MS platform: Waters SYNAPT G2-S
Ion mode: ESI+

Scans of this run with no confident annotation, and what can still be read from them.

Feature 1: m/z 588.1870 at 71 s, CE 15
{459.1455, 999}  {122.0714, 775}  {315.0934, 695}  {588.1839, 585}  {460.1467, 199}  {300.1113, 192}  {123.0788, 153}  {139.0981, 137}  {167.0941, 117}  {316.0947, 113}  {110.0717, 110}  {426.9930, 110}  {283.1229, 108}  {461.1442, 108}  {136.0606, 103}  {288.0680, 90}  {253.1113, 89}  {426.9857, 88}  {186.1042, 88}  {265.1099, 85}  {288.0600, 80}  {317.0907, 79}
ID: Low-mass fragments fit 139.0981 C6H11N4+, 122.0714 C6H8N3+. No formula scored well. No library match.

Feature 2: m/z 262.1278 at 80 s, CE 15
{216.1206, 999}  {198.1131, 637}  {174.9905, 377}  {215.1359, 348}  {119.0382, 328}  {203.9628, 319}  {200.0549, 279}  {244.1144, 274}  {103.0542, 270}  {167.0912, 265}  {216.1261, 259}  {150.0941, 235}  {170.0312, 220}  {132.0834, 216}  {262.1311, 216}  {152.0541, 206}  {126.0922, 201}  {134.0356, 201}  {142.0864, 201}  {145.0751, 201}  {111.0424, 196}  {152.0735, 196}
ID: Precursor loses CH2O2 + H2O to 198.1131. Low-mass fragments fit 142.0864 C7H12NO2+, 126.0922 C7H12NO+, 103.0542 C8H7+. No formula scored well. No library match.

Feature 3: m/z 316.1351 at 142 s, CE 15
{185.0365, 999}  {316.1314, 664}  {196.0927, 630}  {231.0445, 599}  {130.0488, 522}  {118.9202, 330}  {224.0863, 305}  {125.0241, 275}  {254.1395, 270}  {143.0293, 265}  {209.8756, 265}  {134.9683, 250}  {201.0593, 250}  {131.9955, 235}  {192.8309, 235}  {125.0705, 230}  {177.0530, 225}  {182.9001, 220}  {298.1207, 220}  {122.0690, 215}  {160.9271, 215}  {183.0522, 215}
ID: Low-mass fragments fit 125.0241 C6H5O3+. No formula scored well. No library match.

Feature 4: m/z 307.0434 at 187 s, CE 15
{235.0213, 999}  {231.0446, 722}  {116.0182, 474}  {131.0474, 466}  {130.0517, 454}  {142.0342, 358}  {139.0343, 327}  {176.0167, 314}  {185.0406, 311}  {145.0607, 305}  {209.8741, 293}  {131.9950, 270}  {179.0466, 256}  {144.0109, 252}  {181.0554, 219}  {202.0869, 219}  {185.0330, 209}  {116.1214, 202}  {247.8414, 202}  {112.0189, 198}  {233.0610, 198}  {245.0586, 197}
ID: Low-mass fragments fit 145.0607 C5H9N2O3+. No formula scored well. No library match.

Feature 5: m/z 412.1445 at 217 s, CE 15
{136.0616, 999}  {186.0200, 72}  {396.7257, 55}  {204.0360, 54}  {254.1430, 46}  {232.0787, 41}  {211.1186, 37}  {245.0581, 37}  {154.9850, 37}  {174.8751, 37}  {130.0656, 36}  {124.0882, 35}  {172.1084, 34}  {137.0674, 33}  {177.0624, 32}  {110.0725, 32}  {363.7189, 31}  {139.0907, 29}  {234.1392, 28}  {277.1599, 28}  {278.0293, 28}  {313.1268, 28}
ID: No formula scored well. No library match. The spectrum may be mixed.

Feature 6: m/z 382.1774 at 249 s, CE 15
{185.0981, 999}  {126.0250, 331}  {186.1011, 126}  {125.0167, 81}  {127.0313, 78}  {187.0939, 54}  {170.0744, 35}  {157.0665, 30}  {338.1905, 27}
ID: Tentative formulas, best first: C18H28N3O4S+ (85% of fragment height). If right, neutral C18H27N3O4S, [M+H]+. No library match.

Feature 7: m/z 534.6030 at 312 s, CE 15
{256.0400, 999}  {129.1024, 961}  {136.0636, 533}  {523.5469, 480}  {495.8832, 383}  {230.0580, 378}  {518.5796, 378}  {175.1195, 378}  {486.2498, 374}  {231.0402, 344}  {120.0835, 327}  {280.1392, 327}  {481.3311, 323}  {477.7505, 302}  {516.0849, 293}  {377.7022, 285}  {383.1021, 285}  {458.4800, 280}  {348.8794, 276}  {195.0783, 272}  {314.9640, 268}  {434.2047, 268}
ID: Low-mass fragments fit 129.1024 C6H13N2O+. No formula scored well. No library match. The spectrum may be mixed.

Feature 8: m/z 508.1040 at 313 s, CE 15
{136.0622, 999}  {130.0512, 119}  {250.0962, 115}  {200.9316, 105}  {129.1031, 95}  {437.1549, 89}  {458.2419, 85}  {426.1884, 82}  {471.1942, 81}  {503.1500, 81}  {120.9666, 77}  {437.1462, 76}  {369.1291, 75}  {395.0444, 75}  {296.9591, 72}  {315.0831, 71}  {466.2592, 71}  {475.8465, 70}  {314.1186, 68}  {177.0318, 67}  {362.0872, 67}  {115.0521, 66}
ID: Low-mass fragments fit 136.0622 C5H6N5+, 129.1031 C6H13N2O+. Possible markers: 136.0622 (protonated adenine). No formula scored well. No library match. The spectrum may be mixed.
